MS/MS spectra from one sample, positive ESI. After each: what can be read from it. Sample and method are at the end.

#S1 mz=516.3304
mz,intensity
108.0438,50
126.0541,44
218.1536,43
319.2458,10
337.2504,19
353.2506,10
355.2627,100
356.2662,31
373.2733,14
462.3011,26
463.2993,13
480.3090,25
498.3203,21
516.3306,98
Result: Losses from the precursor: H2O to 498.3203, 2 H2O to 480.3090. Formula: undetermined. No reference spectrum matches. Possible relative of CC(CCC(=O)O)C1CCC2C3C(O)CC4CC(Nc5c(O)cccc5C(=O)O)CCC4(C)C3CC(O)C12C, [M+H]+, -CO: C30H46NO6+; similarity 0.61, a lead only. Elutes at 5.7 min.

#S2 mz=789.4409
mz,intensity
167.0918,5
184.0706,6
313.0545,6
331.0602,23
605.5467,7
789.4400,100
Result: Ion formula probably C41H66NaO13+. Elutes at 6.0 min.
Fragment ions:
789.4400: C41H66NaO13+ (precursor)
331.0602: C20H11O5+
313.0545: C13H13O9+
167.0918: C6H15O5+
Candidates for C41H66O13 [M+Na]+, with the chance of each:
0.11 Soyasaponin IV, CC1(C)CC(O)C2(C)CCC3(C)C(=CCC4C5(C)CCC(OC6OC(C(=O)O)C(O)C(O)C6OC6OCC(O)C(O)C6O)C(C)(CO)C5CCC43C)C2C1
0.89 none of these

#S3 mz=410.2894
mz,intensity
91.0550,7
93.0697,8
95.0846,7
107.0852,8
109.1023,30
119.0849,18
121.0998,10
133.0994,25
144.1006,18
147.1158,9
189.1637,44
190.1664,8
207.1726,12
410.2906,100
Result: Likely formula C23H39NO5 ([M+H]+, ion C23H40NO5+). Elutes at 6.0 min.
Fragment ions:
410.2906: C23H40NO5+ (precursor)
207.1726: C14H23O+
189.1637: C14H21+
147.1158: C11H15+
144.1006: C7H14NO2+
121.0998: C9H13+
119.0849: C9H11+
107.0852: C8H11+
95.0846: C7H11+
93.0697: C7H9+

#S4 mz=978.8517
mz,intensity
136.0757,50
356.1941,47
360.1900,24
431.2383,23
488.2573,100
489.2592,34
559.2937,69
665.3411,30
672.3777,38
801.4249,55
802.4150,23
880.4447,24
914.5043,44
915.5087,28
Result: Small ions: 136.0757 C8H10NO+. Formula: undetermined. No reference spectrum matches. Elutes at 6.7 min.

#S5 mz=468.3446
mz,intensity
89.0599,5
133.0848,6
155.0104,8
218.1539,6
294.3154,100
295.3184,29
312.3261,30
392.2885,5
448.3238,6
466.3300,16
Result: Probably LPE O-18:0, C23H50NO6P, as [M+H]+. Elutes at 7.8 min.
Fragment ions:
312.3261: C20H42NO+
294.3154: C20H40N+
218.1539: C14H20NO+
155.0104: C3H8O5P+

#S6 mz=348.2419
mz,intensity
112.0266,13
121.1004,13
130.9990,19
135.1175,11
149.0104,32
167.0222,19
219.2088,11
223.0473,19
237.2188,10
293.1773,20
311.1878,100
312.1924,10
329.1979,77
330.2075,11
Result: Small ions: 121.1004 C9H13+. Formula: undetermined. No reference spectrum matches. Elutes at 7.9 min.

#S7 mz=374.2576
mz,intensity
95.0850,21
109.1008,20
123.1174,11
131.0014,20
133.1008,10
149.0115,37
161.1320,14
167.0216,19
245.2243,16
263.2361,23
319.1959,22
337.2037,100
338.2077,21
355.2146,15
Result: Small ions: 161.1320 C12H17+, 133.1008 C10H13+, 109.1008 C8H13+, 95.0850 C7H11+. Formula: undetermined. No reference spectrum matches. Elutes at 8.1 min.

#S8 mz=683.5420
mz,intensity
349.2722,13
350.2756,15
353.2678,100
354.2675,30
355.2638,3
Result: Ion formula probably C38H76NaO8+. Elutes at 8.5 min.
Fragment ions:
353.2678: C21H37O4+
349.2722: C22H37O3+

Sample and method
Source given for the study: food metagenome
Acquired on: maXis
This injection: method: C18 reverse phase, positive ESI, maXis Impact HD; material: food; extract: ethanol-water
Dataset: GFOP - Food - Plate1-26;28
